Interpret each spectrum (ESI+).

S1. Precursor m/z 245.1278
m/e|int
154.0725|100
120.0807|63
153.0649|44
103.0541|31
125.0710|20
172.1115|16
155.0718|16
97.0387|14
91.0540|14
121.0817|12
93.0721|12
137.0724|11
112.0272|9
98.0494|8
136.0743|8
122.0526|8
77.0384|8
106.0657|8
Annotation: Likely cyclo(L-Phe-D-Pro), O=C1NC(Cc2ccccc2)C(=O)N2CCCC12 or a close isomer (C14H16N2O2, [M+H]+). Likely class: Carboxylic acids and derivatives. Elutes at 3.5 min.
Annotated peaks: m/z 77.0384 C6H5+ loss of C8H12N2O2 | m/z 91.0540 C7H7+ loss of C7H10N2O2 | m/z 97.0387 C4H5N2O+ loss of C10H12O | m/z 103.0541 C8H7+ loss of C6H10N2O2 | m/z 106.0657 C7H8N+ loss of C7H9NO2 | m/z 120.0807 C8H10N+ loss of C6H7NO2 | m/z 125.0710 C6H9N2O+ loss of C8H8O | m/z 136.0743 C8H10NO+ loss of C6H7NO | m/z 153.0649 C7H9N2O2+ loss of C7H8 | m/z 172.1115 C12H14N+ loss of C2H3NO2
Structure candidates for C14H16N2O2 [M+H]+, most likely first: cyclo(L-Phe-D-Pro), O=C1NC(Cc2ccccc2)C(=O)N2CCCC12 77% | something else 23%

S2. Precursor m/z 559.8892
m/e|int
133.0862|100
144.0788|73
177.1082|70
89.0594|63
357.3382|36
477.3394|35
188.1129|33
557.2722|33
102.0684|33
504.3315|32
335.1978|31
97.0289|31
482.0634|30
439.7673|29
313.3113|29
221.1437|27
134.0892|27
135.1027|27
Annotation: Small ions: 97.0289 C5H5O2+, 89.0594 C4H9O2+. Commonly read as 89.0594 (polyethylene glycol unit), though other structures fit. Elutes at 8.8 min.

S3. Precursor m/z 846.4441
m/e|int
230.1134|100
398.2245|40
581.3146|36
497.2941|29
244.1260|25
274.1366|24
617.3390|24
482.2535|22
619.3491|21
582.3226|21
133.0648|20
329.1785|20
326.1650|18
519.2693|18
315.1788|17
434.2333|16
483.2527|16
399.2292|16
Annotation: No confident match or formula. Elutes at 3.6 min.

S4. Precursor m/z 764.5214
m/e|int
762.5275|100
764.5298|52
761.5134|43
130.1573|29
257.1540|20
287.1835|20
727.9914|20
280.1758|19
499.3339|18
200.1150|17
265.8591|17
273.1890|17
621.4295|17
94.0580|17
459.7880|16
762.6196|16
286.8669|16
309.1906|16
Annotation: Small ions: 130.1573 C8H20N+. Elutes at 11.6 min.

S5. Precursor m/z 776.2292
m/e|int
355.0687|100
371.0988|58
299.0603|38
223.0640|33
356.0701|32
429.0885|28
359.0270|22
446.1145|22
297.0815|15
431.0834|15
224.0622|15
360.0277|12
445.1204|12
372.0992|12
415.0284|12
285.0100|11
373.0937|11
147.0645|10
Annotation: Reads as siloxane background ion. Elutes at 10.7 min.

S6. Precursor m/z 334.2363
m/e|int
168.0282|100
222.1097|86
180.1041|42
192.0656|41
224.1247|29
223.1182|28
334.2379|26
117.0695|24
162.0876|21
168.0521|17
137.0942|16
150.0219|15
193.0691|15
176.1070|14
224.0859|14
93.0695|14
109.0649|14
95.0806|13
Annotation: Ion formula probably C20H32NO3+. A better scan would help confirm this. Some main peaks are unassigned, so the spectrum may be mixed. Elutes at 8.7 min.

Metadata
Organism or sample type: Pseudomonas aeruginosa
Instrument: maXis
Preparation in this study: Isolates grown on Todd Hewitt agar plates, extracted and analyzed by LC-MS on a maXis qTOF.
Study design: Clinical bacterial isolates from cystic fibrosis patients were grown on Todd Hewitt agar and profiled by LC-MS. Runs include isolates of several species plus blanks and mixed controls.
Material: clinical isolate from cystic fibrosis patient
Medium: Todd Hewitt agar
Project: CF Strains Todd Hewitt Agar
Accession: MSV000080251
